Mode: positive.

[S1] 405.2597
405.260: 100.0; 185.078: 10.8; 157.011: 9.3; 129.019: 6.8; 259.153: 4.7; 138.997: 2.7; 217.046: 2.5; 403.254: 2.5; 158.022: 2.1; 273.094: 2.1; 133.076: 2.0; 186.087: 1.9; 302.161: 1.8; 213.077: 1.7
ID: Best ion formula, uncertain: C22H38NaO5+. This ion alone may not settle the call. Confidence 0.85. Retention time: 8.8 min.
Fragment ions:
  m/z 129.019 C5H5O4+
  m/z 185.078 C7H14NaO4+
  m/z 259.153 C13H23O5+

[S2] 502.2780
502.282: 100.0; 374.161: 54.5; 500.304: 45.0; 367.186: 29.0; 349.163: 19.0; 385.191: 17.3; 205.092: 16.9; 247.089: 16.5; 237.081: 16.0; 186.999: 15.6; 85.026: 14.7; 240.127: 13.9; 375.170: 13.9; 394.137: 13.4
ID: Not annotated. Retention time: 8.5 min.

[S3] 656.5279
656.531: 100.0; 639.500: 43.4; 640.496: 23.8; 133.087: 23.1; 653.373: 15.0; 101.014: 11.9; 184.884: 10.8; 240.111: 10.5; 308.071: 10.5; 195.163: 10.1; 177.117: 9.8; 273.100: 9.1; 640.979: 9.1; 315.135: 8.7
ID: Best ion formula, uncertain: C34H74NO10+. A better scan would help confirm this. Retention time: 10.6 min.

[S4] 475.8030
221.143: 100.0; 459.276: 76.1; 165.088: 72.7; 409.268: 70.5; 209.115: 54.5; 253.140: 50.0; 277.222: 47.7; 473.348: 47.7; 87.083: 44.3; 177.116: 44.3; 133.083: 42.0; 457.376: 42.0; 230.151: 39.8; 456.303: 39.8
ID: Unknown. Retention time: 10.1 min.

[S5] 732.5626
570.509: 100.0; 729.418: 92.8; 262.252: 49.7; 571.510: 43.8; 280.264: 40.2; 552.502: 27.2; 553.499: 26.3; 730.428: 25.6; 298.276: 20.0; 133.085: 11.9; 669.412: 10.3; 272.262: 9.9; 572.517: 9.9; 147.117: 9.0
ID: Likely the lipid HexCer 34:1;O4 (C40H77NO10, [M+H]+). Confidence 0.75. Retention time: 11.3 min.
Fragment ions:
  m/z 147.117 C11H15+
  m/z 262.252 C18H32N+
  m/z 280.264 C18H34NO+
  m/z 298.276 C18H36NO2+
  m/z 552.502 C34H66NO4+
  m/z 553.499 C38H65O2+
  m/z 570.509 C34H68NO5+
  m/z 572.517 C34H70NO5+

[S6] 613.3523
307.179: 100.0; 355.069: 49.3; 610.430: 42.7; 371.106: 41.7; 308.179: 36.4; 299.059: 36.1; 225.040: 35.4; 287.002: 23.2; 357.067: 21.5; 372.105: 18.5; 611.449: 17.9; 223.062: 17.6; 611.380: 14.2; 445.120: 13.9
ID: Tentatively Fenazaquin, CC(C)(C)c1ccc(CCOc2ncnc3ccccc23)cc1 (C20H22N2O, [2M+H]+). This ion alone may not settle the call. Confidence 0.68. Retention time: 11.3 min.
Fragment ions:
  m/z 307.179 C20H23N2O+
  m/z 371.106 C27H15O2+

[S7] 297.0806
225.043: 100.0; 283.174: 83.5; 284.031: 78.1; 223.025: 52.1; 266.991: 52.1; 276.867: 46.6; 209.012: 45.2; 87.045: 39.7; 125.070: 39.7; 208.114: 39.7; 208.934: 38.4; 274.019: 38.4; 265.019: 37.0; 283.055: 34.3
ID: Fragments with one fitting formula: 87.045 C4H7O2+. Retention time: 8.0 min.

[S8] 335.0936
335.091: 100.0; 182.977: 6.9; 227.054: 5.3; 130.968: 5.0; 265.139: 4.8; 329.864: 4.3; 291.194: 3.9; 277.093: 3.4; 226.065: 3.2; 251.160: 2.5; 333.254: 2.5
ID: Ion formula C20H15O5+; adduct and structure open. Possibly formed in the source. Retention time: 9.2 min.

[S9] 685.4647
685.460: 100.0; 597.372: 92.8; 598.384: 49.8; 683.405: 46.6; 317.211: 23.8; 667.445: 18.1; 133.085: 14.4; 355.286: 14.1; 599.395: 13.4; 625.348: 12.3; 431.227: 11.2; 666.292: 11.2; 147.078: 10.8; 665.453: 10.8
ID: Precursor loses HF to 665.453. Retention time: 11.1 min.

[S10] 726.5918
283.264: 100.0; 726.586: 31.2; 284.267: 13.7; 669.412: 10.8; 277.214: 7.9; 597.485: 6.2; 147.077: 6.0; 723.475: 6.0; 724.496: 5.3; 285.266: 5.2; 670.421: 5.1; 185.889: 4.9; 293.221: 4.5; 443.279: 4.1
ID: Likely CCCCCCCCCCCCCCCC(=O)OCCOCCOCCOCCOCCOCCOc1ccc(CCCCCCCC)cc1 or a close isomer (C42H76O8, [M+NH4]+). A better scan would help confirm this. Confidence 0.74. Retention time: 13.7 min.
Fragment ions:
  m/z 277.214 C18H29O2+
  m/z 283.264 C18H35O2+
  m/z 597.485 C39H65O4+
  m/z 726.586 C42H80NO8+ precursor
Structure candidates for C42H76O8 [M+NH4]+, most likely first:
  CCCCCCCCCCCCCCCC(=O)OCCOCCOCCOCCOCCOCCOc1ccc(CCCCCCCC)cc1: 74%
  something else: 26%

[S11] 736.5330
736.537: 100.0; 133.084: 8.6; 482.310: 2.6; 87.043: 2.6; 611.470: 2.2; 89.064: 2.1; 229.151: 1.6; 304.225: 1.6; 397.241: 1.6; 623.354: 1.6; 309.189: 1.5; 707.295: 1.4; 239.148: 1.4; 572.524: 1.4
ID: Tentatively the lipid HexCer 34:2;O3 (C40H75NO9, [M+Na]+). This ion alone may not settle the call. Confidence 0.54. Retention time: 11.6 min.
Fragment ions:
  m/z 87.043 C4H7O2+
  m/z 239.148 C10H23O6+
  m/z 309.189 C14H29O7+
  m/z 397.241 C18H37O9+
  m/z 572.524 C34H70NO5+
  m/z 736.537 C40H75NNaO9+ precursor

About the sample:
Species: Citrus sinensis
Acquired on: maXis 4G
Study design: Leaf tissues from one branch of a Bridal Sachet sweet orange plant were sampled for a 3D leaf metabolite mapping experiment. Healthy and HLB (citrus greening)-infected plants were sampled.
Extract: ethanol (100%)
Material: leaf
Study: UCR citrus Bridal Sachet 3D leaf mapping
Keywords: citrus, orange, HLB, greening, leaf
